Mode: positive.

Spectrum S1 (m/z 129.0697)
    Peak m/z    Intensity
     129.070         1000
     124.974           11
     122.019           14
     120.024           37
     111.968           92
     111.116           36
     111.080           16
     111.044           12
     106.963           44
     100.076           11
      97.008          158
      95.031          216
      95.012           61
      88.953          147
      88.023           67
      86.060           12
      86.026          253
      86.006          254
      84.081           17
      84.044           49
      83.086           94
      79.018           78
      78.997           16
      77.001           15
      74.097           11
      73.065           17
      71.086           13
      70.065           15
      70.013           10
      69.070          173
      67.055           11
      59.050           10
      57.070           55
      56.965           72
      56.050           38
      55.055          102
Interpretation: Best ion formula, uncertain: C10H9+. It comes off at 2.6 min.

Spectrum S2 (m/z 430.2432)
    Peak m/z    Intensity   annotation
     430.244          230  precursor
     298.200           12
     242.138           40
     217.126           38
     216.123         1000 C10H18NO4+
     176.092           46  C7H14NO4+
     159.065          255 C7H11O4+ (piece *CCOC(=O)CCC(=O)OC)
     123.117          270     C9H15+
     115.039          107 C5H7O3+ (piece *C(=O)CCC(=O)OC)
     102.091           73   C5H12NO+
      99.044           44    C5H7O2+
      95.086           17
      84.081           78 C5H10N+ tetrahydropyridinium (piperidine type)
      81.070           77      C6H9+
Interpretation: Likely COC(=O)CCC(=O)OCCN1C(C)(C)CC(OC(=O)CCC(=O)OC)CC1(C)C (C21H35NO8, [M+H]+). It comes off at 2.6 min.
Ranked candidates for C21H35NO8 [M+H]+: COC(=O)CCC(=O)OCCN1C(C)(C)CC(OC(=O)CCC(=O)OC)CC1(C)C: 0.78; none of these: 0.22

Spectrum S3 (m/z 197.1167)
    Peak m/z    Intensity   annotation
     197.117          875  precursor
     180.110           19
     179.107         1000  C11H15O2+
     179.071          159
     174.985           57
     161.096          253   C11H13O+
     151.112           71   C10H15O+
     151.075           56   C9H11O2+
     151.039          422
     137.096           80    C9H13O+
     137.060           85    C8H9O2+
     136.121           18
     135.117          531    C10H15+
     135.080           19
     133.101          363    C10H13+
     131.974           65
     125.059           95    C7H9O2+
     123.081           17
     123.044           20
     121.065           25
     119.086           59     C9H11+
     115.964           17
     113.964          204
     109.101           60     C8H13+
     109.065           56     C7H9O+
     107.085          326     C8H11+
     105.070           70      C8H9+
      95.085           47     C7H11+
      95.049           23
      93.070          179      C7H9+
      91.054           79      C7H7+
      81.070           33
      79.054           17
      73.029          117    C3H5O2+
      70.065           20
      59.050           17
Interpretation: Best ion formula, uncertain: C11H17O3+. It comes off at 2.6 min.
Ranked candidates for C11H16O3 [M+H]+: Loliolide, CC1(C)CC(O)CC2(C)OC(=O)C=C12: 0.11; none of these: 0.89

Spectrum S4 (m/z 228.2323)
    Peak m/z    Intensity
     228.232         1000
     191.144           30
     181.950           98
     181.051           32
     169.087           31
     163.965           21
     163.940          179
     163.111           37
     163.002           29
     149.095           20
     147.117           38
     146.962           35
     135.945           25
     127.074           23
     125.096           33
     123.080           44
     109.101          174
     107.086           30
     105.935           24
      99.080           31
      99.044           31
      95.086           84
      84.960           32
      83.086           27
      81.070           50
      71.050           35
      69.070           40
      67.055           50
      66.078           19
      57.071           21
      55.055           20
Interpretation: Best ion formula, uncertain: C14H30NO+. The call may need more than this one scan. It comes off at 2.6 min.

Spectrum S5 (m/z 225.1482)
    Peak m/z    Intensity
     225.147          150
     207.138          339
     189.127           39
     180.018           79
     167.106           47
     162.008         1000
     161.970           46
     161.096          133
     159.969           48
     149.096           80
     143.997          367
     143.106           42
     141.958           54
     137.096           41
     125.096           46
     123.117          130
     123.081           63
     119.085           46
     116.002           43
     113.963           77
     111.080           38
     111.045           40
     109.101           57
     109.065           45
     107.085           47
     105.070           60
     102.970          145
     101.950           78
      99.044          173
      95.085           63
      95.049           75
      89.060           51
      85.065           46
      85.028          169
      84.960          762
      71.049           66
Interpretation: Ion C13H21O3+, likely [M+H]+ of C13H20O3; structure open. Some main peaks are unassigned, so the spectrum may be mixed. It comes off at 2.7 min.

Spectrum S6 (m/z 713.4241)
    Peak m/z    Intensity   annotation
     713.419           46  precursor
     499.298           29
     471.476           24
     298.201          197 C16H28NO4+
     285.180           30
     242.138           26
     216.123         1000 C10H18NO4+
     202.108           52  C9H16NO4+
     166.159           33
     159.065          210   C7H11O4+
     123.117          266     C9H15+
     115.039           28
     102.091           46   C5H12NO+
      99.044           29
      84.081          276    C5H10N+
      81.070           52      C6H9+
      72.017           19
      55.894           22
Interpretation: Best ion formula, uncertain: C36H61N2O12+. It comes off at 2.7 min.

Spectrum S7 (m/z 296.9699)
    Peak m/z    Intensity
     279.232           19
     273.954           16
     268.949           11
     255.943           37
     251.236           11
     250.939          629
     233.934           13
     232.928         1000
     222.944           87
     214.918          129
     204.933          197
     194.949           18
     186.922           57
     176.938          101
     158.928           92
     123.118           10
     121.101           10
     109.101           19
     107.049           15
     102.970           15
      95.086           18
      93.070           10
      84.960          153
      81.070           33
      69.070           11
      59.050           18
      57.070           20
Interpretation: Reads as inorganic or metal-containing ion. It comes off at 2.7 min.

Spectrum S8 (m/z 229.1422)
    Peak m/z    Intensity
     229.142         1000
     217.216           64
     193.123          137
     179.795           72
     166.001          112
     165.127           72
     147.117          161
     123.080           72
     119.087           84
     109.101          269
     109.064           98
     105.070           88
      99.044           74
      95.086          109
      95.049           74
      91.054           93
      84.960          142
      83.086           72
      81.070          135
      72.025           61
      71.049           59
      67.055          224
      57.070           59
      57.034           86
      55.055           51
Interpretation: Mass differences fit CH2O2 + H2O to 165.127, C6H10O4 to 83.086. Low-mass fragments fit 109.101 C8H13+, 95.086 C7H11+, 83.086 C6H11+, 81.070 C6H9+, 67.055 C5H7+, 57.070 C4H9+, 57.034 C3H5O+, 55.055 C4H7+. Formula candidates: C12H21O4+, score 0.24. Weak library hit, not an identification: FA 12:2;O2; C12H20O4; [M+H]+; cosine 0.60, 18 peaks. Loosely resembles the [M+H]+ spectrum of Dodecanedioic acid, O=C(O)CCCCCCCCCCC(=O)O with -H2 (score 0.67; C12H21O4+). It comes off at 2.7 min.

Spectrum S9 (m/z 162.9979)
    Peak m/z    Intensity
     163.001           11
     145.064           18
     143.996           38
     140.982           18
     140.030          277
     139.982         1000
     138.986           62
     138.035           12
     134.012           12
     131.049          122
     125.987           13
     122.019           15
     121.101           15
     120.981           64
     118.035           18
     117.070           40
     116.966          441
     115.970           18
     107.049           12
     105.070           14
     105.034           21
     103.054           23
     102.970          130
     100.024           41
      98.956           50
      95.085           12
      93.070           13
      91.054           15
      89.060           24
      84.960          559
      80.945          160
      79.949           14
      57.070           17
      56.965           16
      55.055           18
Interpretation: Reads as inorganic or metal-containing ion. It comes off at 2.7 min.

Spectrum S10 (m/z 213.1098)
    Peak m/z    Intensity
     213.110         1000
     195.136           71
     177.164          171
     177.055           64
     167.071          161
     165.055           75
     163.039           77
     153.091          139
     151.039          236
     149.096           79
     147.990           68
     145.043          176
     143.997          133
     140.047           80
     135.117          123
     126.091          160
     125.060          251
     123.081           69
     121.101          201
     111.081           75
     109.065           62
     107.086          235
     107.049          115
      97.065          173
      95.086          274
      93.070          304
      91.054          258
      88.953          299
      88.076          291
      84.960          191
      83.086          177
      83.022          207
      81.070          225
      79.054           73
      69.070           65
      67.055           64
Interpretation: Best ion formula, uncertain: C9H18NaO4+. It comes off at 2.7 min.

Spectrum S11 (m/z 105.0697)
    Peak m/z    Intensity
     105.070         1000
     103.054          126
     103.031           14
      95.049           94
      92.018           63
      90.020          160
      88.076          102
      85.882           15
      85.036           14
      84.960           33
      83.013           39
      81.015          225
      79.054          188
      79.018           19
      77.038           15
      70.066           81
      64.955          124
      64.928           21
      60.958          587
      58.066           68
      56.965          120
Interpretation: Low-mass fragments fit 103.054 C8H7+, 79.054 C6H7+. It comes off at 2.7 min.

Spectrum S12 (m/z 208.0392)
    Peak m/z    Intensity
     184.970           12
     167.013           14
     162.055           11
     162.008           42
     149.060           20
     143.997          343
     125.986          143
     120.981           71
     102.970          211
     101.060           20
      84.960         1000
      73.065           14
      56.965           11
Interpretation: Probably not a sample metabolite as such: calcium adduct ion, CaC7H10N3O2+. It comes off at 2.7 min.

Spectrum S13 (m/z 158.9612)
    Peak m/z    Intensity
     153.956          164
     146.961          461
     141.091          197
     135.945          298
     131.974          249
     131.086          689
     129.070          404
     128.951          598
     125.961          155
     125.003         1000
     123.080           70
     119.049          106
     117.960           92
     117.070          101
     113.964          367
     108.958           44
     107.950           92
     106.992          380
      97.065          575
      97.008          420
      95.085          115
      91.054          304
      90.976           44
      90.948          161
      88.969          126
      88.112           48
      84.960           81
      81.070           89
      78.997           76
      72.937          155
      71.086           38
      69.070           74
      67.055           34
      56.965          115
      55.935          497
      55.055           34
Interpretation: Probably not a sample metabolite as such: iron adduct ion, FeC3H5NO3+. It comes off at 2.8 min.

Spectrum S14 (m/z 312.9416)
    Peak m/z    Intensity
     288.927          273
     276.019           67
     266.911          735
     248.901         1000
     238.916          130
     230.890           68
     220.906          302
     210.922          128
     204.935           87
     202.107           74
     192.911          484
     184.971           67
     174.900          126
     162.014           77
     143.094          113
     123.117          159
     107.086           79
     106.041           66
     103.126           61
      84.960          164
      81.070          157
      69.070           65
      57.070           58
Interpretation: Reads as inorganic or metal-containing ion. It comes off at 2.8 min.

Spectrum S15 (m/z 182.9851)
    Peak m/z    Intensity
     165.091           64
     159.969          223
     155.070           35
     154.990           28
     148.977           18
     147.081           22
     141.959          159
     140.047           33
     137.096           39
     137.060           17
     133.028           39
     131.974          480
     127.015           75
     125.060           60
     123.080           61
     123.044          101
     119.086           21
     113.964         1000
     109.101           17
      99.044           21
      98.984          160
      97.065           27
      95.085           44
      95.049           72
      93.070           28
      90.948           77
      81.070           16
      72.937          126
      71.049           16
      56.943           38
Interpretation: Probably not a sample metabolite as such: iron adduct ion, FeC5H7N2O2+. This scan alone may not settle the call. It comes off at 2.8 min.

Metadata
Acquired on: Q Exactive
This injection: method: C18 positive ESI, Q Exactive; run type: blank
Title: Amerindians UrbanizationGradient
Keywords: feces, urine, skin, urban
MassIVE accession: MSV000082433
